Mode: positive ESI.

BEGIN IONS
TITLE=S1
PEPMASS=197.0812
55.019 3
65.039 2
67.055 3
70.959 7
72.938 4
73.029 20 C3H5O2+
84.045 3
84.082 3
91.055 3
107.086 2
110.037 2
111.985 6
119.049 2
125.060 14 C7H9O2+ (loss of C3H4O2)
129.995 2
132.958 13
141.055 2
149.060 3
150.969 12
151.039 100 C8H7O3+ (loss of C2H6O)
151.074 4
155.974 7
173.985 10
179.070 18 C10H11O3+ (loss of H2O)
179.106 2
197.081 5 C10H13O4+ (precursor)
END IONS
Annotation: [M+H]+ of C10H12O4; best candidate, uncertain: beta-Hydroxypropiovanillone, COc1cc(C(=O)CCO)ccc1O. Likely class: Organooxygen compounds. Collision energy 27.5.
Structure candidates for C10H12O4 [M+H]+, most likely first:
- beta-Hydroxypropiovanillone, COc1cc(C(=O)CCO)ccc1O 0.62
- other 0.38

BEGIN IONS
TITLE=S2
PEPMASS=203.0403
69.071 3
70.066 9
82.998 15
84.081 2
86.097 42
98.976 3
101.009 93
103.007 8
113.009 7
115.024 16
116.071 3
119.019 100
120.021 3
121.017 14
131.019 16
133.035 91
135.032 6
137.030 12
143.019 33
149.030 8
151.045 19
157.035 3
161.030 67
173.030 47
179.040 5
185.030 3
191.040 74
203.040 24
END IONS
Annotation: Precursor loses CH2O to 173.030, C2H2O to 161.030, C2H4O2 to 143.019. No formula scored well. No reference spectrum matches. Collision energy 27.5.

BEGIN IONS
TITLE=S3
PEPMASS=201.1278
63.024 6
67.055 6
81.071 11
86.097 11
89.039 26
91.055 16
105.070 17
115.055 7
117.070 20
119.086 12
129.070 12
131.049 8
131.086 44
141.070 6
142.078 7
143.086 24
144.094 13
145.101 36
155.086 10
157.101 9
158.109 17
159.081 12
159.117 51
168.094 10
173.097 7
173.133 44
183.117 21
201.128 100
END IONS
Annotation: Precursor loses H2O to 183.117, CO to 173.133, C2H2O to 159.117, C3H6 to 159.081. Small ions: 173.133 C13H17+, 159.117 C12H15+, 157.101 C12H13+, 155.086 C12H11+, 145.101 C11H13+, 143.086 C11H11+, 141.070 C11H9+, 131.086 C10H11+, 129.070 C10H9+, 119.086 C9H11+, 117.070 C9H9+, 115.055 C9H7+, 105.070 C8H9+, 91.055 C7H7+, 89.039 C7H5+, 81.071 C6H9+. No formula scored well. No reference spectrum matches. Collision energy 27.5.

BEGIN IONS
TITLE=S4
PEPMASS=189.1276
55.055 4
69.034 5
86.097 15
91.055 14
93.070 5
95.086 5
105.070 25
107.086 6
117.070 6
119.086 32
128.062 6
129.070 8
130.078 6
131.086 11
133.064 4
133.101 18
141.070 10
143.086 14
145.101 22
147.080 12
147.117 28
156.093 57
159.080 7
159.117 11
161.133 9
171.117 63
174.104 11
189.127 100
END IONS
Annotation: Precursor loses H2O to 171.117, C2H2O to 147.117, C3H6 to 147.080, C2H6O to 143.086. Small ions: 171.117 C13H15+, 161.133 C12H17+, 159.117 C12H15+, 147.117 C11H15+, 145.101 C11H13+, 143.086 C11H11+, 133.101 C10H13+, 131.086 C10H11+, 129.070 C10H9+, 119.086 C9H11+, 117.070 C9H9+, 107.086 C8H11+, 105.070 C8H9+, 95.086 C7H11+, 93.070 C7H9+, 91.055 C7H7+, 69.034 C4H5O+. No formula scored well. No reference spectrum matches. Collision energy 27.5.

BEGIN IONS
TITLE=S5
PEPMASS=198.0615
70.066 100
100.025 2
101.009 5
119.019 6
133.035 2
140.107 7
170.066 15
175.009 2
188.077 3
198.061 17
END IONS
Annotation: Precursor loses CO to 170.066. No formula scored well. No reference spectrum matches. Collision energy 27.5.

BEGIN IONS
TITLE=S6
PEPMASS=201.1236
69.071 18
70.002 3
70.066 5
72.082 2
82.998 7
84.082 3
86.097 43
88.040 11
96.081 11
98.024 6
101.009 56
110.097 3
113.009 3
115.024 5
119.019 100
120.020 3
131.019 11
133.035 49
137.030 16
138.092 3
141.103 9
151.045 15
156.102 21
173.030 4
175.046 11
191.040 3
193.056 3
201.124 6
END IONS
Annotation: Best ion formula, uncertain: C9H17N2O3+. Some main peaks are unassigned, so the spectrum may be mixed. Collision energy 27.5.

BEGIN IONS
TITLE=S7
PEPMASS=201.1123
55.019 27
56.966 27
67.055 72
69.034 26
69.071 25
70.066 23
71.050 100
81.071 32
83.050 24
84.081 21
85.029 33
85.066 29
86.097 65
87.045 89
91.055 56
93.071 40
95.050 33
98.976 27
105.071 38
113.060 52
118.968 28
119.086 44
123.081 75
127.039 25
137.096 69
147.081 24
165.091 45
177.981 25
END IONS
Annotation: Precursor loses 2 H2O to 165.091, 3 H2O to 147.081, CH2O2 + H2O to 137.096, C5H8O4 to 69.071. Small ions: 137.096 C9H13O+, 127.039 C6H7O3+, 123.081 C8H11O+, 113.060 C6H9O2+, 95.050 C6H7O+, 93.071 C7H9+, 87.045 C4H7O2+, 85.066 C5H9O+, 85.029 C4H5O2+, 84.081 C5H10N+, 83.050 C5H7O+, 81.071 C6H9+. No formula scored well. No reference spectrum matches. Collision energy 27.5.

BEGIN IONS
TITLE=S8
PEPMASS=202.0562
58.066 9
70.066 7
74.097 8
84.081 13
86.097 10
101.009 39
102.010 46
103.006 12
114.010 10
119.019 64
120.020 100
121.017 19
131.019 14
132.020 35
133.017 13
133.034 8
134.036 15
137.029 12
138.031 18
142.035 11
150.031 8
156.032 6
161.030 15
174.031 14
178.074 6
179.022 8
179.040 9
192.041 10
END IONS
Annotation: Precursor loses C2H4O2 to 142.035. No formula scored well. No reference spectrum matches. Collision energy 27.5.

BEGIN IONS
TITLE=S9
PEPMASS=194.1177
68.050 5 C4H6N+
70.066 16 C4H8N+
79.055 9 C6H7+
80.050 4 C5H6N+
81.071 10 C6H9+
84.045 4 C4H6NO+
84.082 12 C5H10N+
91.055 4 C7H7+
93.071 6 C7H9+
97.040 5
105.070 6 C8H9+ (loss of C3H7NO2)
106.066 8 C7H8N+ (loss of C4H8O2)
120.081 8 C8H10N+ (loss of C3H6O2)
122.097 4 C8H12N+ (loss of C3H4O2)
131.086 6 C10H11+ (loss of CH5NO2)
134.060 4 C8H8NO+ (loss of C3H8O)
134.096 7 C9H12N+ (loss of C2H4O2)
148.076 7 C9H10NO+ (loss of C2H6O)
148.112 31 C10H14N+ (loss of CH2O2)
152.070 5 C8H10NO2+ (loss of C3H6)
164.071 18 C9H10NO2+ (loss of C2H6)
165.091 7 C10H13O2+ (loss of CH3N)
166.086 7 C9H12NO2+ (loss of C2H4)
166.123 4 C10H16NO+ (loss of CO)
178.087 4 C10H12NO2+ (loss of CH4)
188.925 4
192.102 7
194.118 100 C11H16NO2+ (precursor)
END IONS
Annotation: C11H16NO2+; most likely C11H15NO2 as [M+H]+. No structure assigned. Collision energy 27.5.
Structure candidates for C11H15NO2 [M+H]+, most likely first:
- 1-cyclohexa-1,3-dien-1-ylpyrrolidine-2-carboxylic acid, O=C(O)C1CCCN1C1=CC=CCC1 0.24
- other 0.76

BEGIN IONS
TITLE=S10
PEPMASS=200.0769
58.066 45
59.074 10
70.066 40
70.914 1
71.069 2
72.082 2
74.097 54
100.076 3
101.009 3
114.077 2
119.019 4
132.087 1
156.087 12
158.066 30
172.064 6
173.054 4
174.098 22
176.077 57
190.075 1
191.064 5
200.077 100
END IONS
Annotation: Precursor loses C2H2O to 158.066, CO2 to 156.087. No formula scored well. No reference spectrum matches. Collision energy 27.5.

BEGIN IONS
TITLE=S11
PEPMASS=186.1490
55.055 7 C4H7+
67.055 22 C5H7+
69.071 10 C5H9+
70.066 16 C4H8N+
71.050 7 C4H7O+
72.082 11 C4H10N+
73.085 5
81.071 20 C6H9+
83.050 10 C5H7O+
84.081 17 C5H10N+
85.029 5 C4H5O2+
91.055 11 C7H7+ (loss of C3H13NO2)
105.070 9 C8H9+ (loss of C2H11NO2)
107.086 9 C8H11+ (loss of C2H9NO2)
109.102 27 C8H13+ (loss of C2H7NO2)
114.055 5 C5H8NO2+ (loss of C5H12)
121.008 5
126.066 10
127.076 31 C7H11O2+ (loss of C3H9N)
133.101 20 C10H13+ (loss of 2 H2O + NH3)
144.077 24
151.112 7 C10H15O+ (loss of H2O + NH3)
163.018 11
168.139 21 C10H18NO+ (loss of H2O)
169.072 7
169.142 14
181.029 7
186.149 100 C10H20NO2+ (precursor)
END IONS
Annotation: C10H20NO2+; most likely C10H19NO2 as [M+H]+. No structure assigned. Collision energy 27.5.

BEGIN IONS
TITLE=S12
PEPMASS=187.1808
55.055 5 C4H7+
60.045 9 C2H6NO+
70.066 4
71.086 18 C5H11+
72.082 100 C4H10N+
84.082 7 C5H10N+
86.097 5 C5H12N+
87.056 5 C3H7N2O+
99.081 20 C6H11O+ (loss of C4H12N2)
114.092 5 C6H12NO+ (loss of C4H11N)
116.107 5 C6H14NO+ (loss of C4H9N)
128.107 4 C7H14NO+ (loss of C3H9N)
129.103 2
131.086 2
144.057 2
145.101 4
159.113 8
170.154 77 C10H20NO+ (loss of NH3)
187.181 15 C10H23N2O+ (precursor)
END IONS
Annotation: [M+H]+ of C10H22N2O; a weak lead is putrescine-C6:0, CCCCCC(=O)NCCCCN or something close to it. This structure is predicted, not taken from a compound database. Collision energy 27.5.
Structure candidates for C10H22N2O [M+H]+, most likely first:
- putrescine-C6:0, CCCCCC(=O)NCCCCN (in silico) 0.59
- other 0.41

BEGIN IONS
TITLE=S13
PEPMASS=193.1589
55.055 18 C4H7+
67.055 36 C5H7+
69.071 11 C5H9+
79.055 16 C6H7+
81.071 23 C6H9+
85.066 27 C5H9O+
91.055 14 C7H7+
93.071 23 C7H9+
95.050 7 C6H7O+ (loss of C7H14)
95.086 21 C7H11+ (loss of C6H10O)
99.081 100 C6H11O+ (loss of C7H10)
105.070 20 C8H9+ (loss of C5H12O)
107.086 27 C8H11+ (loss of C5H10O)
109.065 9 C7H9O+ (loss of C6H12)
109.102 66 C8H13+ (loss of C5H8O)
119.086 23 C9H11+ (loss of C4H10O)
121.102 9 C9H13+ (loss of C4H8O)
123.081 11 C8H11O+ (loss of C5H10)
123.117 10 C9H15+ (loss of C4H6O)
133.029 8
133.065 7
133.101 26 C10H13+ (loss of C3H8O)
135.117 33 C10H15+ (loss of C3H6O)
137.096 26 C9H13O+ (loss of C4H8)
147.117 9 C11H15+ (loss of C2H6O)
151.112 11 C10H15O+ (loss of C3H6)
175.149 10 C13H19+ (loss of H2O)
193.159 64 C13H21O+ (precursor)
END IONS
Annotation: C13H21O+; most likely C13H20O as [M+H]+. No structure assigned. Collision energy 27.5.
Structure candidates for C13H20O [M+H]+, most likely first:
- Ionone, CC(=O)C=CC1C(C)=CCCC1(C)C 0.13
- pseudoionone, CC(=O)C=CC=C(C)CCC=C(C)C 0.13
- Edulan II, CC1CC=C2C(C)(C)CC=CC2(C)O1 0.03
- other 0.71

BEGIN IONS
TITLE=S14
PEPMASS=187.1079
55.019 10 C3H3O+
55.055 16 C4H7+
56.050 6 C3H6N+
69.034 6 C4H5O+
70.066 16 C4H8N+
72.082 41 C4H10N+
81.034 7 C5H5O+
81.071 27 C6H9+
82.066 15 C5H8N+
83.086 15 C6H11+
84.045 9 C4H6NO+
84.081 17 C5H10N+
86.097 6 C5H12N+
88.022 10
98.097 26 C6H12N+ (loss of C2H3NO3)
115.054 6
118.065 7
126.092 37 C7H12NO+ (loss of CH3NO2)
127.087 8 C6H11N2O+ (loss of C2H4O2)
128.071 5 C6H10NO2+ (loss of C2H5NO)
128.079 9
131.049 8
136.062 7
142.086 15 C7H12NO2+ (loss of CH3NO)
146.060 10
151.087 7 C8H11N2O+ (loss of 2 H2O)
169.097 100 C8H13N2O2+ (loss of H2O)
187.108 14 C8H15N2O3+ (precursor)
END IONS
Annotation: C8H15N2O3+; most likely C8H14N2O3 as [M+H]+. No structure assigned. Collision energy 27.5.
Structure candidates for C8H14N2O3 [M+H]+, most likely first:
- 4-(5-methyl-2-oxoimidazolidin-4-yl)butanoic acid, CC1NC(=O)NC1CCCC(=O)O 0.28
- other 0.72

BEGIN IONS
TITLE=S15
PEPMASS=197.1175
79.055 5 C6H7+
81.071 6 C6H9+
91.055 11 C7H7+
93.070 9 C7H9+
105.070 22 C8H9+ (loss of C3H8O3)
107.086 100 C8H11+ (loss of C3H6O3)
109.102 6 C8H13+ (loss of C3H4O3)
119.086 9 C9H11+ (loss of C2H6O3)
132.958 9
133.101 57 C10H13+ (loss of CH2O2 + H2O)
135.117 14 C10H15+ (loss of CH2O3)
141.070 5
142.078 6
150.969 5
153.070 7
154.078 6
155.086 19
156.094 9
161.096 15 C11H13O+ (loss of 2 H2O)
167.086 46
168.094 11
169.101 21
173.986 4
179.107 25 C11H15O2+ (loss of H2O)
181.102 7
182.109 72
195.117 6
197.117 38 C11H17O3+ (precursor)
END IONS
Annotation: [M+H]+ of C11H16O3; best candidate, uncertain: Loliolide, CC1(C)CC(O)CC2(C)OC(=O)C=C12. Collision energy 27.5.
Structure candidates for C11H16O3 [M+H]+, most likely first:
- Loliolide, CC1(C)CC(O)CC2(C)OC(=O)C=C12 0.68
- CC1C2CC(C1CO)C1C(=O)OCC21 0.05
- other 0.27

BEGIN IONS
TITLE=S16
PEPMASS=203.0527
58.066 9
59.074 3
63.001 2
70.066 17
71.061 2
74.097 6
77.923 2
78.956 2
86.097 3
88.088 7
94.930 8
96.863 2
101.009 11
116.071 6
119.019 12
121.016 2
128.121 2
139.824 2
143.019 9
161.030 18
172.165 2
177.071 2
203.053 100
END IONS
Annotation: No formula scored well. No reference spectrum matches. Collision energy 27.5.

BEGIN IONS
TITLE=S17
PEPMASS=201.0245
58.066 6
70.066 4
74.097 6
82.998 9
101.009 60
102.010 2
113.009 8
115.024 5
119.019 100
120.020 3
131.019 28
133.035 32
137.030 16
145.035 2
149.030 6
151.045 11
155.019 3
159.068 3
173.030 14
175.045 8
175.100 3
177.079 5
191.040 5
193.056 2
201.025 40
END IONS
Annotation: Precursor loses CO to 173.030. No formula scored well. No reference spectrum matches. Collision energy 27.5.

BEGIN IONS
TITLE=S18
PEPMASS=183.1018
55.019 11 C3H3O+
55.055 10 C4H7+
57.034 6 C3H5O+
67.055 44 C5H7+
71.050 34 C4H7O+
79.055 11 C6H7+
81.034 4 C5H5O+
81.071 9 C6H9+
83.050 5 C5H7O+
85.029 4 C4H5O2+ (loss of C6H10O)
87.045 32 C4H7O2+ (loss of C6H8O)
91.055 22 C7H7+ (loss of C3H8O3)
93.070 27 C7H9+ (loss of C3H6O3)
95.050 28 C6H7O+ (loss of C4H8O2)
95.086 22 C7H11+ (loss of C3H4O3)
105.070 11 C8H9+ (loss of C2H6O3)
109.065 9 C7H9O+ (loss of C3H6O2)
109.102 12 C8H13+ (loss of C2H2O3)
113.060 5 C6H9O2+ (loss of C4H6O)
115.039 6 C5H7O3+ (loss of C5H8)
119.086 17 C9H11+ (loss of CH2O2 + H2O)
123.081 100 C8H11O+ (loss of C2H4O2)
137.060 4 C8H9O2+ (loss of C2H6O)
137.096 45 C9H13O+ (loss of CH2O2)
147.081 5 C10H11O+ (loss of 2 H2O)
165.091 24 C10H13O2+ (loss of H2O)
177.996 10
183.102 18 C10H15O3+ (precursor)
END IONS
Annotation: C10H15O3+; most likely C10H14O3 as [M+H]+. No structure assigned. Collision energy 27.5.

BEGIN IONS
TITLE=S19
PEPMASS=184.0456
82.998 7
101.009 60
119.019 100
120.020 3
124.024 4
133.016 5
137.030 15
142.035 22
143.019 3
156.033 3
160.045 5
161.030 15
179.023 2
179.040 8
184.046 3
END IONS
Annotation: Probably not a sample metabolite as such: magnesium adduct ion, MgC6H10NO4+. Collision energy 27.5.

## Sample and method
Source given for the study: Lycium chinense
Acquired on: Q Exactive
Data set: Reference metabolome of Lycium chinense, several tissues, redundant spectra removed
